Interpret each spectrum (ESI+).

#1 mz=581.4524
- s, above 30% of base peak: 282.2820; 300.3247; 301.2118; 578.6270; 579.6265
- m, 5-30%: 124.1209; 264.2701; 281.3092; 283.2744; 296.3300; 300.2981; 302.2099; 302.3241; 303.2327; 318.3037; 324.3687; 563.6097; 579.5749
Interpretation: Ion formula C36H62NaO4+; adduct and structure open. A better scan would help confirm this. Some main peaks are unassigned, so the spectrum may be mixed. It comes off at 9.5 min.

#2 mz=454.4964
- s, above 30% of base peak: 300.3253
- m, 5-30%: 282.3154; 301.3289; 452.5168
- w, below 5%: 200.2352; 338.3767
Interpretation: Ion formula probably C30H64NO+. It comes off at 9.3 min.
Assigned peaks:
282.3154 C19H40N+
300.3253 C19H42NO+

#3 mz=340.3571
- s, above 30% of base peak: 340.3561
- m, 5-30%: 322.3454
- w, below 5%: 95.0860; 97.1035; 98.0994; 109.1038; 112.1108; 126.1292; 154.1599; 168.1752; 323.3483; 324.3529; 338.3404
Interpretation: Ion formula C22H46NO+; adduct and structure open. It comes off at 9.5 min.

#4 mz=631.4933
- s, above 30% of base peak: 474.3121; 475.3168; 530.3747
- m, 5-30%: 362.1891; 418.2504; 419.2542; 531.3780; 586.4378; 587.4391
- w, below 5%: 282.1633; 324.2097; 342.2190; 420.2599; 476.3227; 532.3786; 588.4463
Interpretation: Ion formula probably C37H68NaO6+. A better scan would help confirm this. Some main peaks are unassigned, so the spectrum may be mixed. It comes off at 9.7 min.

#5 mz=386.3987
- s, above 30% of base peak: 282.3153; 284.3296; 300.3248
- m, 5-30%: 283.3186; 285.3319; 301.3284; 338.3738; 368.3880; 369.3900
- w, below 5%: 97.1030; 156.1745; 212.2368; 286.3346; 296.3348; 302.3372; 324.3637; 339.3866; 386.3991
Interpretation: Ion formula probably C24H52NO2+. This ion alone may not settle the call. It comes off at 9.4 min.

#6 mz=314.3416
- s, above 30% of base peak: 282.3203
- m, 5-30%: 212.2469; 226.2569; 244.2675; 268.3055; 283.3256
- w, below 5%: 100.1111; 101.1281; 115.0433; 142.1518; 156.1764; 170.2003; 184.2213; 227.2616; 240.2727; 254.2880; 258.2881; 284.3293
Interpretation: Ion formula probably C20H44NO+. Some main peaks are unassigned, so the spectrum may be mixed. It comes off at 9.7 min.

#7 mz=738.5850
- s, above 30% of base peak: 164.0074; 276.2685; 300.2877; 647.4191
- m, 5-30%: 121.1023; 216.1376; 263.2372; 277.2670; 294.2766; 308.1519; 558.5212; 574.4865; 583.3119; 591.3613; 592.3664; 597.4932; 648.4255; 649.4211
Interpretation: Ion formula probably C43H80NO8+. It comes off at 9.3 min.

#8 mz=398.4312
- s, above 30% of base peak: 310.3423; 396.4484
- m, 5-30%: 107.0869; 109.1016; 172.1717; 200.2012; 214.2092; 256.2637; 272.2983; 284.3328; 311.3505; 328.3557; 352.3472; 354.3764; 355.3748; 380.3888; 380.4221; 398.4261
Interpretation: Low-mass fragments fit 109.1016 C8H13+, 107.0869 C8H11+. It comes off at 9.3 min.

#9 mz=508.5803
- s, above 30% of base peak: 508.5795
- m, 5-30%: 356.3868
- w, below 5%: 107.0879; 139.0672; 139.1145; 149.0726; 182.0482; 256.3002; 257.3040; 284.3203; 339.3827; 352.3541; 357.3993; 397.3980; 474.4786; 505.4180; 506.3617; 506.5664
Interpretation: Ion formula probably C35H74N+. A better scan would help confirm this. It comes off at 9.3 min.

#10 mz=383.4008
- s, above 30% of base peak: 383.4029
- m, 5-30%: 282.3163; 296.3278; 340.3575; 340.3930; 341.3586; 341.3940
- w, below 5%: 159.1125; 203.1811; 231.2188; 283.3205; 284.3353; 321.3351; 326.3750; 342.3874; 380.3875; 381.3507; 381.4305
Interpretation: Ion C24H51N2O+, likely [M+H]+ of C24H50N2O; structure open. A better scan would help confirm this. It comes off at 9.5 min.
Assigned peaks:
203.1811 C15H23+
282.3163 C19H40N+
340.3575 C22H46NO+
340.3930 C23H50N+
383.4029 precursor
Structure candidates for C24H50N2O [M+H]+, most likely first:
CCCCCCCCCCCCCCCCCCNCCCCNC(C)=O (0.37)
none of these (0.63)

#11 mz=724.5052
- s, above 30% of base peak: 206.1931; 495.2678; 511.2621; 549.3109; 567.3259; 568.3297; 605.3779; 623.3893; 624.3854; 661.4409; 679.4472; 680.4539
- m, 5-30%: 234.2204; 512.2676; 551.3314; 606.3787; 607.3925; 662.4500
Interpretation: Neutral losses: C2H7N to 679.4472. It comes off at 9.2 min.

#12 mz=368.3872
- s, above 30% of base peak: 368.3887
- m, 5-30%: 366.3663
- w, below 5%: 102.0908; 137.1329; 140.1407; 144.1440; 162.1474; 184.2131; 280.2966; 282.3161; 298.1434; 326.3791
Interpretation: Ion formula probably C24H50NO+. A better scan would help confirm this. It comes off at 9.6 min.

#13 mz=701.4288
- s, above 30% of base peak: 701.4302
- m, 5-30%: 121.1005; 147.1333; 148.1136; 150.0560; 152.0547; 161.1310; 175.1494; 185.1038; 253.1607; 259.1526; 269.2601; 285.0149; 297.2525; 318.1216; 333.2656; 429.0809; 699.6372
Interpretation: Ion formula probably C42H63NaO5P+. This ion alone may not settle the call. It comes off at 9.6 min.

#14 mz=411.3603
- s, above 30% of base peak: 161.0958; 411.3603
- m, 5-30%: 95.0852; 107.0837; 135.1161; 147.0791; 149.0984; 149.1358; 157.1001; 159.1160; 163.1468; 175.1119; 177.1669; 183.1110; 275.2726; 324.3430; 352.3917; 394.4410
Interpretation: Low-mass fragments fit 95.0852 C7H11+. It comes off at 9.6 min.

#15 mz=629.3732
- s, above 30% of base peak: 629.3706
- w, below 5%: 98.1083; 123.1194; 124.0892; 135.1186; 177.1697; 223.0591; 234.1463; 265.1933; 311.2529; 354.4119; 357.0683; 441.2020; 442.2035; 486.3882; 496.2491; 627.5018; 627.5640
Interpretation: Ion formula probably C38H55NaO4P+. This ion alone may not settle the call. It comes off at 9.5 min.

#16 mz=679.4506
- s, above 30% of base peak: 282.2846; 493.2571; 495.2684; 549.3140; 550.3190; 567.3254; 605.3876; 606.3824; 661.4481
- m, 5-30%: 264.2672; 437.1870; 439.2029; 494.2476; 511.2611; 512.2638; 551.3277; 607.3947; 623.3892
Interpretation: Neutral losses: C4H8 to 623.3892. It comes off at 9.2 min.

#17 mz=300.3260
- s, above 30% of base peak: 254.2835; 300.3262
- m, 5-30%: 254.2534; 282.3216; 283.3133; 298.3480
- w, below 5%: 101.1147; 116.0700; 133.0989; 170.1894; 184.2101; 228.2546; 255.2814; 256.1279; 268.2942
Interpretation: Tentative formulas, best first: C19H42NO+ (score 0.09, explains 24%). It comes off at 9.4 min.

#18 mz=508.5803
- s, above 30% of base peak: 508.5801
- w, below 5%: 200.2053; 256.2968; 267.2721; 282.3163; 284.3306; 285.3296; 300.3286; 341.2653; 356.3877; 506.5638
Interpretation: Ion formula C35H74N+; adduct and structure open. A better scan would help confirm this. It comes off at 9.8 min.

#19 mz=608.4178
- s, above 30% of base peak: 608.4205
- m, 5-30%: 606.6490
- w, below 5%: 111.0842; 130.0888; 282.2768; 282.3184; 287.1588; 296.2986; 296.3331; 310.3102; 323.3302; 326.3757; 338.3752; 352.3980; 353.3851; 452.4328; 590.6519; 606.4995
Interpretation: Ion formula probably C36H60NNaO3P+. This ion alone may not settle the call. It comes off at 9.7 min.

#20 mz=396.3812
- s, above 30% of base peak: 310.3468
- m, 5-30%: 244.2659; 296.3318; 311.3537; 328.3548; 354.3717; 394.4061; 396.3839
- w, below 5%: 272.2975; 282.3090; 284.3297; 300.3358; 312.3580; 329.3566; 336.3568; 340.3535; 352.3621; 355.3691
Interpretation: Ion formula probably C25H50NO2+. A better scan would help confirm this. It comes off at 9.7 min.
Assigned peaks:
244.2659 C15H34NO+
296.3318 C20H42N+
310.3468 C21H44N+
396.3839 precursor

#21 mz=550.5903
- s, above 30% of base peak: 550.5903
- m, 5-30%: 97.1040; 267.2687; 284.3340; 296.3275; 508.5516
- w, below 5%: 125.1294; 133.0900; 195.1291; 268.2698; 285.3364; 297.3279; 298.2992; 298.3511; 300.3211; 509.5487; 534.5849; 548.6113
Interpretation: Ion formula probably C37H76NO+. A better scan would help confirm this. It comes off at 9.6 min.

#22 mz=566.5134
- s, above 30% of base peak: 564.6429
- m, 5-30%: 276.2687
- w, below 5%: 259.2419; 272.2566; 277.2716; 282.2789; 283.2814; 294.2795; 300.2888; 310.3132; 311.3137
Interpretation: Ion formula probably C35H68NO4+. Some main peaks are unassigned, so the spectrum may be mixed. It comes off at 9.4 min.

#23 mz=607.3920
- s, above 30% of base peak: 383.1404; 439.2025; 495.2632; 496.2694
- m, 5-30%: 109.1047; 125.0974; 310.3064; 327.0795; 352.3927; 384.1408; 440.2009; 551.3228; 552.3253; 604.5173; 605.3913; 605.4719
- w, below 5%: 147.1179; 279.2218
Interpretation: Ion formula probably C38H56O4P+. A better scan would help confirm this. It comes off at 9.5 min.

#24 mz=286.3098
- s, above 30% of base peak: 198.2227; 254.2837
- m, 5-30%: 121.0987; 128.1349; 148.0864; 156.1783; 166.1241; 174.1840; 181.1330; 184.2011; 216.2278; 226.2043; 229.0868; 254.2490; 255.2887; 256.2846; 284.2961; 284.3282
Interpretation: Ion C18H40NO+, likely [M+H]+ of C18H39NO; structure open. A better scan would help confirm this. It comes off at 9.1 min.
Assigned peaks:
198.2227 C13H28N+
254.2837 C17H36N+

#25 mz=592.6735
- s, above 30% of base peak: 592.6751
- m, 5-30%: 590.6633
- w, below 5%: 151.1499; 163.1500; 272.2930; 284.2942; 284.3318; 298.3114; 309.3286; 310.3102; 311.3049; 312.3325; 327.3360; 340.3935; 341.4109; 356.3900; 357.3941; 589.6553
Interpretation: Ion formula probably C41H86N+. It comes off at 9.7 min.

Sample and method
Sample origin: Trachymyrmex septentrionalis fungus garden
Instrument: maXis
Method: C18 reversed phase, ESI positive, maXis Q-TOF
Extract: dichloromethane:methanol 2:1
Material: fungus garden
Dataset: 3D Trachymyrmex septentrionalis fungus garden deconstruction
Tags: Trachymyrmex septentrionalis, Fungus garden
Accession: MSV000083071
